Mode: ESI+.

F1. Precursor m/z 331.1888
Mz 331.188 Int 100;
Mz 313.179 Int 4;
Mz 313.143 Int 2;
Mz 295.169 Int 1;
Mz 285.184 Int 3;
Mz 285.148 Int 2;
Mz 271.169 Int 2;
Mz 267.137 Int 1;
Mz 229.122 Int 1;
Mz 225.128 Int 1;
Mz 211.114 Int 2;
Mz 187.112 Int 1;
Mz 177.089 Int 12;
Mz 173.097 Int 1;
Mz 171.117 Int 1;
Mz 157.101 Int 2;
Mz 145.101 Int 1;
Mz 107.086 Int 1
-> Small ions: 171.117 C13H15+, 107.086 C8H11+. RT 7.8 min.

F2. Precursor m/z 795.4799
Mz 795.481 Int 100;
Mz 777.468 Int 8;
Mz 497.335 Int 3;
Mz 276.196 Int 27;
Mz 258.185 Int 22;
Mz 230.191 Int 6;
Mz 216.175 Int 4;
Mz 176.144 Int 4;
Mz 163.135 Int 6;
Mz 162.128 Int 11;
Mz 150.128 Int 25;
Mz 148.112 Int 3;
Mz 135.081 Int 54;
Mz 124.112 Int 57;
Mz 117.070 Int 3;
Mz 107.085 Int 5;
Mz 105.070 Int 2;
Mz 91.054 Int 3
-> Small ions: 162.128 C11H16N+, 150.128 C10H16N+, 148.112 C10H14N+, 135.081 C9H11O+, 124.112 C8H14N+, 107.085 C8H11+. RT 7.9 min.

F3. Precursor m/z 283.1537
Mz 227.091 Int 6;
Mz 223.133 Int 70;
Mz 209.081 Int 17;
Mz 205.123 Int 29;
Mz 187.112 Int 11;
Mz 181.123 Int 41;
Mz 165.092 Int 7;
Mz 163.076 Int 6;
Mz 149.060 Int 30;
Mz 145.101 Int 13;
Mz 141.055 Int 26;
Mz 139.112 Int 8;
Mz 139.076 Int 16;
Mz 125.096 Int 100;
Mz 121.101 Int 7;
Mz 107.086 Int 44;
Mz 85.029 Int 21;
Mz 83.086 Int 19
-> Small ions: 165.092 C10H13O2+, 141.055 C7H9O3+, 139.112 C9H15O+, 139.076 C8H11O2+, 125.096 C8H13O+, 121.101 C9H13+, 107.086 C8H11+, 85.029 C4H5O2+, 83.086 C6H11+. RT 7.9 min.

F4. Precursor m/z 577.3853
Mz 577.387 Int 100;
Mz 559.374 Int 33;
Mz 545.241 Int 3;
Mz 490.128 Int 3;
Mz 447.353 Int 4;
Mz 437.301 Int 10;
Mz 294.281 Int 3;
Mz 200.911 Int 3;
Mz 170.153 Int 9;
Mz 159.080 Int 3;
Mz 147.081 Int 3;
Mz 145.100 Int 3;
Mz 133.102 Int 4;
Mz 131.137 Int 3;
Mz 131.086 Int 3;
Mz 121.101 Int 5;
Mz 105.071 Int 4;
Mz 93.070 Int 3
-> Small ions: 121.101 C9H13+, 93.070 C7H9+. RT 7.9 min.

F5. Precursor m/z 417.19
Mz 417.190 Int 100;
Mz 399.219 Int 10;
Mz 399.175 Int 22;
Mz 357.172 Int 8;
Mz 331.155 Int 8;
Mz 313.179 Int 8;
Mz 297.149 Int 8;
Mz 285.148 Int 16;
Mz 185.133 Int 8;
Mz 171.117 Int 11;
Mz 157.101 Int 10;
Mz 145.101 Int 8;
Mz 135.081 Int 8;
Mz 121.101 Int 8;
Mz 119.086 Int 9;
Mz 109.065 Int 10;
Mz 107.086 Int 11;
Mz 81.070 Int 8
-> Small ions: 171.117 C13H15+, 135.081 C9H11O+, 121.101 C9H13+, 119.086 C9H11+, 109.065 C7H9O+, 107.086 C8H11+, 81.070 C6H9+. RT 8.0 min.

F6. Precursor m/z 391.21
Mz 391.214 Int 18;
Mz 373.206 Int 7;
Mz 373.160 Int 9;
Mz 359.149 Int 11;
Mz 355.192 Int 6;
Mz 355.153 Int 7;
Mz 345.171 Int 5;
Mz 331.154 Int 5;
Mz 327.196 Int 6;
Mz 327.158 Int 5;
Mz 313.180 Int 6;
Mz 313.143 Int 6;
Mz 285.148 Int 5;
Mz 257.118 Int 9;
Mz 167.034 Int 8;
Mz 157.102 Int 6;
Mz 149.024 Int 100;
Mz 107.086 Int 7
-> Small ions: 107.086 C8H11+. RT 8.0 min.

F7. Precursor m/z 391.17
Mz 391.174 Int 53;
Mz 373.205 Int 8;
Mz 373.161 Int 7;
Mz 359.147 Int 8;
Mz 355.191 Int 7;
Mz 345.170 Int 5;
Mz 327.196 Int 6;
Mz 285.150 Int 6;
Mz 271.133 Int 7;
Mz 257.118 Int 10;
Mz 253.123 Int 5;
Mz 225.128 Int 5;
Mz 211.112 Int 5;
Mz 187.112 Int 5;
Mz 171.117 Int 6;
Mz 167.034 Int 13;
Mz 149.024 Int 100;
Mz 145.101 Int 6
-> Small ions: 171.117 C13H15+. RT 8.0 min.

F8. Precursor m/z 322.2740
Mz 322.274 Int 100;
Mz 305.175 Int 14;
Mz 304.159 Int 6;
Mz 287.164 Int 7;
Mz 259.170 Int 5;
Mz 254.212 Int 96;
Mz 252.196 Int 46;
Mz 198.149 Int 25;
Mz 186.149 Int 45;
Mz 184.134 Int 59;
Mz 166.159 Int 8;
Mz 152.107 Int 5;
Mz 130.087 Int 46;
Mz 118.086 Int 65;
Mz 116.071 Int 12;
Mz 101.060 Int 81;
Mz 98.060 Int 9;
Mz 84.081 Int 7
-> Small ions: 166.159 C11H20N+, 152.107 C9H14NO+, 130.087 C6H12NO2+, 118.086 C5H12NO2+, 116.071 C5H10NO2+, 101.060 C5H9O2+, 98.060 C5H8NO+, 84.081 C5H10N+. RT 8.0 min.

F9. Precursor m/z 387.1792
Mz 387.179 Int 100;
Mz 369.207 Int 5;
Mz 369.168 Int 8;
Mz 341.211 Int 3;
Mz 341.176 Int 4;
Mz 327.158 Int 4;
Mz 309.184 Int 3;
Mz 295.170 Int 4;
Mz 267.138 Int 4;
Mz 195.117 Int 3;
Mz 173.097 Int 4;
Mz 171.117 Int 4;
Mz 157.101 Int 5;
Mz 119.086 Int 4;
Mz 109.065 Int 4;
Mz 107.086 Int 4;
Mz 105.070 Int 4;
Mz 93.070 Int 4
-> Small ions: 171.117 C13H15+, 119.086 C9H11+, 109.065 C7H9O+, 107.086 C8H11+, 105.070 C8H9+, 93.070 C7H9+. RT 8.0 min.

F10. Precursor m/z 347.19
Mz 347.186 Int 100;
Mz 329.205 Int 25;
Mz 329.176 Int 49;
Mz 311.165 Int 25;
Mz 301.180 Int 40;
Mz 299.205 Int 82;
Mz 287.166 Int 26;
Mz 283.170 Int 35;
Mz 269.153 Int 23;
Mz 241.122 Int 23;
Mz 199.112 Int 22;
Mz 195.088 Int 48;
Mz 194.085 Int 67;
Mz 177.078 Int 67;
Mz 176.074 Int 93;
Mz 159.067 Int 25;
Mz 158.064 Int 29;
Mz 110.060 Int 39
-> Small ions: 159.067 C8H7N4+, 110.060 C6H8NO+. RT 8.1 min.

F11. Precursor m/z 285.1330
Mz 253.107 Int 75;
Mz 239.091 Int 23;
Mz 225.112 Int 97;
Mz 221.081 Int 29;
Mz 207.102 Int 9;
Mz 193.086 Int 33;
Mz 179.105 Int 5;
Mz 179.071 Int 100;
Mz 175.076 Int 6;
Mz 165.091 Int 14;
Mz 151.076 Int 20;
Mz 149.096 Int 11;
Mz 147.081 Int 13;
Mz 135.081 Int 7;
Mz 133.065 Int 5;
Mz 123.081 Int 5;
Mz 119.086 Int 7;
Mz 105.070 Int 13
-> Small ions: 165.091 C10H13O2+, 151.076 C9H11O2+, 149.096 C10H13O+, 135.081 C9H11O+, 119.086 C9H11+, 105.070 C8H9+. RT 8.1 min.

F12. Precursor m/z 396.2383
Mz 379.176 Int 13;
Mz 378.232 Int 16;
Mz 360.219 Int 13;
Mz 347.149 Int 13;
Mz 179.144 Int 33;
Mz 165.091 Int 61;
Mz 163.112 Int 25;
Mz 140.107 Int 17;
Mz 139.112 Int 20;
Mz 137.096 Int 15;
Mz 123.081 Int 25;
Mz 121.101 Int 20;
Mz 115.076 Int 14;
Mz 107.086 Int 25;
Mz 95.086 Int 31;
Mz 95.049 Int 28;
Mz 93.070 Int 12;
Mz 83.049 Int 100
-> Small ions: 163.112 C11H15O+, 140.107 C8H14NO+, 139.112 C9H15O+, 137.096 C9H13O+, 123.081 C8H11O+, 121.101 C9H13+, 115.076 C6H11O2+, 107.086 C8H11+, 95.086 C7H11+, 95.049 C6H7O+, 93.070 C7H9+, 83.049 C5H7O+. RT 8.1 min.

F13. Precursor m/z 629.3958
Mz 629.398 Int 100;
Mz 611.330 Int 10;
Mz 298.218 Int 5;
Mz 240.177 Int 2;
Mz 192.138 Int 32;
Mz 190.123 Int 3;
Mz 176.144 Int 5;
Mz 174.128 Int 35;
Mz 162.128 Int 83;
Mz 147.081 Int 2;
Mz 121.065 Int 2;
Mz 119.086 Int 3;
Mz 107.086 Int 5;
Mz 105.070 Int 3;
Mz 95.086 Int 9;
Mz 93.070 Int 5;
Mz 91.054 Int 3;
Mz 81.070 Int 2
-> Small ions: 174.128 C12H16N+, 162.128 C11H16N+, 107.086 C8H11+, 95.086 C7H11+, 93.070 C7H9+. RT 8.1 min.

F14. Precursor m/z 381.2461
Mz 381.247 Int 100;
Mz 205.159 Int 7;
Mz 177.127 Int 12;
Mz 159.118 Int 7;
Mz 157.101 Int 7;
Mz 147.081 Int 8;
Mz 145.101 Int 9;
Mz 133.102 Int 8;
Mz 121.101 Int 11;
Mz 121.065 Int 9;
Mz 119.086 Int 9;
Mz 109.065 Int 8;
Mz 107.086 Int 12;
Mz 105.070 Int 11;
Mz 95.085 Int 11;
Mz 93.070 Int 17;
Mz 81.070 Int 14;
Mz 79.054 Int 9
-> Small ions: 121.101 C9H13+, 121.065 C8H9O+, 119.086 C9H11+, 109.065 C7H9O+, 107.086 C8H11+, 105.070 C8H9+, 95.085 C7H11+, 93.070 C7H9+, 81.070 C6H9+, 79.054 C6H7+. RT 8.2 min.

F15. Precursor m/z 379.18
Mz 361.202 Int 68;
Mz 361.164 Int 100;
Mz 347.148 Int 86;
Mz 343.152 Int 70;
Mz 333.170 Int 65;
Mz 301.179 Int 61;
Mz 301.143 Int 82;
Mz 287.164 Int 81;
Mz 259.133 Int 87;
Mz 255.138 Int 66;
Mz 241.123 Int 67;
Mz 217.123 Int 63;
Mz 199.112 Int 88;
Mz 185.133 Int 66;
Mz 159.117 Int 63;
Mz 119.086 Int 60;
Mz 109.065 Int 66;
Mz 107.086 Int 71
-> Likely calcium adduct ion: CaC16H34NO4Cl+. Estimated probability 0.55. RT 8.2 min.

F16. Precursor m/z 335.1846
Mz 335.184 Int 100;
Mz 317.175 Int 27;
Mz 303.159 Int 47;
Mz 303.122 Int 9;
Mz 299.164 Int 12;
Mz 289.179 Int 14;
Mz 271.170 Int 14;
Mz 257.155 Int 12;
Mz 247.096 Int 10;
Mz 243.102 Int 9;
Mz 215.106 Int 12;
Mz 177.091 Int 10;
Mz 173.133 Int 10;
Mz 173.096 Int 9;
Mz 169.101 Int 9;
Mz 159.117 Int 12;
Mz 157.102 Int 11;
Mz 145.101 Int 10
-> Small ions: 173.133 C13H17+, 169.101 C13H13+, 159.117 C12H15+. RT 8.2 min.

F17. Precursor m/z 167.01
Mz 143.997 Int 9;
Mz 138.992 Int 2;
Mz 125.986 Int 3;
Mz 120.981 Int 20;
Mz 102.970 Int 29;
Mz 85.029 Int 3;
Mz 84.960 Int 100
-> Likely calcium adduct ion: CaC3H8N2O2Na+. Estimated probability 0.86. RT 8.3 min.

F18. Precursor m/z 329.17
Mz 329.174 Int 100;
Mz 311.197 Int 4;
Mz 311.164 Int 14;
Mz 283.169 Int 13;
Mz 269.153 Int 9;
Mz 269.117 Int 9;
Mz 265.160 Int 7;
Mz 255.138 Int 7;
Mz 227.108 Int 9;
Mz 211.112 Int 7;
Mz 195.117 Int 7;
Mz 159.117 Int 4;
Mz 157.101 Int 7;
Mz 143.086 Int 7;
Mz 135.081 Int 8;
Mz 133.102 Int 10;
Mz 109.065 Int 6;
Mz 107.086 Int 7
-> Small ions: 159.117 C12H15+, 143.086 C11H11+, 135.081 C9H11O+, 109.065 C7H9O+, 107.086 C8H11+. RT 8.3 min.

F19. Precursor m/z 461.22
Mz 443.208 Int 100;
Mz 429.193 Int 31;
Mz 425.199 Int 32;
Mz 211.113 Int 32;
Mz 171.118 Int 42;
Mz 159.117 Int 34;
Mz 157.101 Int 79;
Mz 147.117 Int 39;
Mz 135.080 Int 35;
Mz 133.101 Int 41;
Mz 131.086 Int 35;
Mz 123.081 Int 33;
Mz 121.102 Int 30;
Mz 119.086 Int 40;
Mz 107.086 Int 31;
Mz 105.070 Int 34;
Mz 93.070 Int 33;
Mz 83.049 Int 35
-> Small ions: 159.117 C12H15+, 147.117 C11H15+, 135.080 C9H11O+, 131.086 C10H11+, 123.081 C8H11O+, 121.102 C9H13+, 119.086 C9H11+, 107.086 C8H11+, 105.070 C8H9+, 93.070 C7H9+, 83.049 C5H7O+. RT 8.3 min.

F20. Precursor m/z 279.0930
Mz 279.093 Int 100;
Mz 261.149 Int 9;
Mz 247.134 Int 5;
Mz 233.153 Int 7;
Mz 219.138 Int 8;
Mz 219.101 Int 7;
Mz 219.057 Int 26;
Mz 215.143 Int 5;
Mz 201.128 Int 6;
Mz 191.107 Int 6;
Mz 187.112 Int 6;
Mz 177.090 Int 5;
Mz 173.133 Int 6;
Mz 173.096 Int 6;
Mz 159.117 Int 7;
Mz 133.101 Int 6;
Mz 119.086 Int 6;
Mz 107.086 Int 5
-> Unknown. RT 8.3 min.

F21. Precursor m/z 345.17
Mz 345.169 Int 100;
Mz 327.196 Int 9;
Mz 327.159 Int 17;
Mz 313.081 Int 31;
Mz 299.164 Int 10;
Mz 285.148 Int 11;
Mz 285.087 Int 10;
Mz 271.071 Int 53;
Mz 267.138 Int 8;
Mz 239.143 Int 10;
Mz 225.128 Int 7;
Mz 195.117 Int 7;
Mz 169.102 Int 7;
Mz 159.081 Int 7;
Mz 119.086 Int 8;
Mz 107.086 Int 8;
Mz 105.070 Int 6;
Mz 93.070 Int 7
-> Small ions: 169.102 C13H13+, 119.086 C9H11+, 107.086 C8H11+, 105.070 C8H9+, 93.070 C7H9+. RT 8.4 min.

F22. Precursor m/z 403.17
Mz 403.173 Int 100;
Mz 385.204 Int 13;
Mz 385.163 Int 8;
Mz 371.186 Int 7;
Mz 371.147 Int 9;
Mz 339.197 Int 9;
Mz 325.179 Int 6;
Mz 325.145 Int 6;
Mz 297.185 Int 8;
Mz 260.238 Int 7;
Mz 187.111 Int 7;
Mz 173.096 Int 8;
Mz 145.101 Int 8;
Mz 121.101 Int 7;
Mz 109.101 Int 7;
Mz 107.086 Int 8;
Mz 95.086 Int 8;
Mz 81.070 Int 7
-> Small ions: 121.101 C9H13+, 109.101 C8H13+, 107.086 C8H11+, 95.086 C7H11+, 81.070 C6H9+. RT 8.4 min.

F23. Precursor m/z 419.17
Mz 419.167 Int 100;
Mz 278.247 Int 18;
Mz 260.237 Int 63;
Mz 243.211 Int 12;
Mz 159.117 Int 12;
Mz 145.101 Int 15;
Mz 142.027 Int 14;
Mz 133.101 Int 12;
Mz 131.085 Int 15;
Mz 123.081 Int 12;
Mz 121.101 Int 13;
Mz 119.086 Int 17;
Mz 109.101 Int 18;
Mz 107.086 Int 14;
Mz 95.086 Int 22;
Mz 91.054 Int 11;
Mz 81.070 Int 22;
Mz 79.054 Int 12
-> Small ions: 159.117 C12H15+, 131.085 C10H11+, 123.081 C8H11O+, 121.101 C9H13+, 119.086 C9H11+, 109.101 C8H13+, 107.086 C8H11+, 95.086 C7H11+, 91.054 C7H7+, 81.070 C6H9+, 79.054 C6H7+. Commonly read as 91.054 (benzyl or tropylium), though other structures fit. RT 8.4 min.

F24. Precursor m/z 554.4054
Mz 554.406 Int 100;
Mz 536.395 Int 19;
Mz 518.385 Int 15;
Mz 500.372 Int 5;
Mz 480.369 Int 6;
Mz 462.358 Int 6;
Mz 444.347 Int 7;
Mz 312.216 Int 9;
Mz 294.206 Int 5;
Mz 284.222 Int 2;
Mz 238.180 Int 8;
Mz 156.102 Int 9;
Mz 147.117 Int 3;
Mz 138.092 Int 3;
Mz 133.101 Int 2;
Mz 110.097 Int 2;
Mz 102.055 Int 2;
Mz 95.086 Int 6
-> Small ions: 156.102 C8H14NO2+, 147.117 C11H15+, 138.092 C8H12NO+, 110.097 C7H12N+, 102.055 C4H8NO2+, 95.086 C7H11+. RT 8.4 min.

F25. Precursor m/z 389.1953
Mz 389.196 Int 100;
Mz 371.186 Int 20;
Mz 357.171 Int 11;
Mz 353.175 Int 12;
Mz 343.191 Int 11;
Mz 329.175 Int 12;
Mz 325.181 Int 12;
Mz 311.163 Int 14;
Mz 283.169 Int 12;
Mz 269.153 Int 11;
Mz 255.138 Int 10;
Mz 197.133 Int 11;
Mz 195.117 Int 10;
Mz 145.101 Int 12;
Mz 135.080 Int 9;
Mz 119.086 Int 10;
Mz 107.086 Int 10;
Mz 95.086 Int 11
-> Small ions: 135.080 C9H11O+, 119.086 C9H11+, 107.086 C8H11+, 95.086 C7H11+. RT 8.4 min.

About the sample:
Source given for the study: environmental samples
Mass spectrometer: Q Exactive
Method: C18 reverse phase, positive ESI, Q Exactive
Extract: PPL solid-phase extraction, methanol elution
Material: seawater dissolved organic matter
Dataset: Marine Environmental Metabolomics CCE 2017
